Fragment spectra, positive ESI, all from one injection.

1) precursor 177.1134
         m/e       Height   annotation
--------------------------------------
    113.0964          100    C7H13O+
    131.1048           40
     95.0843           27     C7H11+
    114.1018           19
    131.1259           15
    132.1060           15
    177.1124           13 C8H17O4+ precursor
    149.0979           11
    161.0995           11
    160.1127            6
    115.0904            5
Identity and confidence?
C8H17O4+; most likely C8H16O4 as [M+H]+. No structure assigned. This scan alone may not settle the call. tR 162 s.

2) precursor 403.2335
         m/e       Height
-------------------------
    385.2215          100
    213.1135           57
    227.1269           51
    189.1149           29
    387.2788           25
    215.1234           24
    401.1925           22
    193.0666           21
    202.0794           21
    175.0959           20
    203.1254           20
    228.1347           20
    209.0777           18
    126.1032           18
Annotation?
Neutral losses: H2O to 385.2215. Ranked ion formulas (unconfirmed): C21H31N4O4+ (81% of fragment height). tR 264 s.

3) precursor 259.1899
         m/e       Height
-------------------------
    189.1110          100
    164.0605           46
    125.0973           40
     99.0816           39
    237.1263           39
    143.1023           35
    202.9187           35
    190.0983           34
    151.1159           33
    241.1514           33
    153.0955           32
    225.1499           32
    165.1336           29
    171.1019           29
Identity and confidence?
No confident match or formula. tR 328 s.

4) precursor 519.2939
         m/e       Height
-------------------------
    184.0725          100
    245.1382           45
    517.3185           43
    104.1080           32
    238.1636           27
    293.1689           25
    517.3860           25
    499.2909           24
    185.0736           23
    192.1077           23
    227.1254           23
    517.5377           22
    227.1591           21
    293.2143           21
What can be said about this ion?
Neutral losses: HF to 499.2909. Fragments with one fitting formula: 104.1080 C5H14NO+. tR 340 s.

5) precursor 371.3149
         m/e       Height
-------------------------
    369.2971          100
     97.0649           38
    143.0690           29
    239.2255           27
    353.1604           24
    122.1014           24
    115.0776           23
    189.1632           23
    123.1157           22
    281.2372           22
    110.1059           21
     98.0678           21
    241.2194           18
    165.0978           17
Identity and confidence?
Best ion formula, uncertain: C22H43O4+. Some main peaks are unassigned, so the spectrum may be mixed. tR 430 s.

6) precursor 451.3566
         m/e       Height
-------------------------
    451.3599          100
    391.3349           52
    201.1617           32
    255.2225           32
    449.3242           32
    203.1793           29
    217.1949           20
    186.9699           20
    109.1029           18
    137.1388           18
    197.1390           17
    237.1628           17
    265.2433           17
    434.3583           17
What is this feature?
Best ion formula, uncertain: C31H47O2+. tR 480 s.

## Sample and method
MS platform: maXis
Run type: blank
Method: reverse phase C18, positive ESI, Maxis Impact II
Title: Lululemon clothes study
Accession: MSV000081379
